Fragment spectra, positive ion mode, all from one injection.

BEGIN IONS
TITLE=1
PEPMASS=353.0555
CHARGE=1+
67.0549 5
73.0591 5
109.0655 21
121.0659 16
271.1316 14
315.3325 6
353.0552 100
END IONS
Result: By mass alone: 121.0659 C8H9O+, 109.0655 C7H9O+, 67.0549 C5H7+. Formula: undetermined. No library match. RT 179 s.

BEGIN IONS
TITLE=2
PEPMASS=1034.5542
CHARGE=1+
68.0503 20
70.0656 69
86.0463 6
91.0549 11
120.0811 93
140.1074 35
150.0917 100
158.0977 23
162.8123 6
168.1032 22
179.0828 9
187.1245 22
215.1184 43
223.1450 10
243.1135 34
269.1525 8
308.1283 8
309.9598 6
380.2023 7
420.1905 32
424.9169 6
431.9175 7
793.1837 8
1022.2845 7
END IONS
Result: By mass alone: 168.1032 C9H14NO2+, 158.0977 C11H12N+, 120.0811 C8H10N+, 91.0549 C7H7+, 70.0656 C4H8N+, 68.0503 C4H6N+. Possible markers: 120.0811 (phenylalanine immonium), 70.0656 (proline immonium). Formula: undetermined. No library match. RT 282 s.

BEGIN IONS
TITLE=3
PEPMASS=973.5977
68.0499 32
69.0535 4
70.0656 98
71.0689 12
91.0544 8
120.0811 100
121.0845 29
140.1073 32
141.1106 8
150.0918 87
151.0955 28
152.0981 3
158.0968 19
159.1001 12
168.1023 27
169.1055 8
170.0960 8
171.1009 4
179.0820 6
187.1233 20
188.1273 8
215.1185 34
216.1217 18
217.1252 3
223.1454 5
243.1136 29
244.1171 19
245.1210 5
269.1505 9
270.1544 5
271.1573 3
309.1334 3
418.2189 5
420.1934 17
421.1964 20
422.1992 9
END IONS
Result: By mass alone: 158.0968 C11H12N+, 120.0811 C8H10N+, 91.0544 C7H7+, 70.0656 C4H8N+, 68.0499 C4H6N+. Possible markers: 120.0811 (phenylalanine immonium), 70.0656 (proline immonium). Formula: undetermined. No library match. RT 286 s.

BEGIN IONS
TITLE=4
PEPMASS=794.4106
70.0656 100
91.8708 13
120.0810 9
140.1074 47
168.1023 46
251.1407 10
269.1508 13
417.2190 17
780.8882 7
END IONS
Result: By mass alone: 120.0810 C8H10N+, 70.0656 C4H8N+. Possible markers: 70.0656 (proline immonium). Formula: undetermined. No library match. RT 287 s.

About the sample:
Species: Cyanobacteria
MS platform: Q Exactive
Method: Q Exactive positive, data-dependent top 18
Dataset: Cyanobacteria 2286 metabolomics on Q Exactive
MassIVE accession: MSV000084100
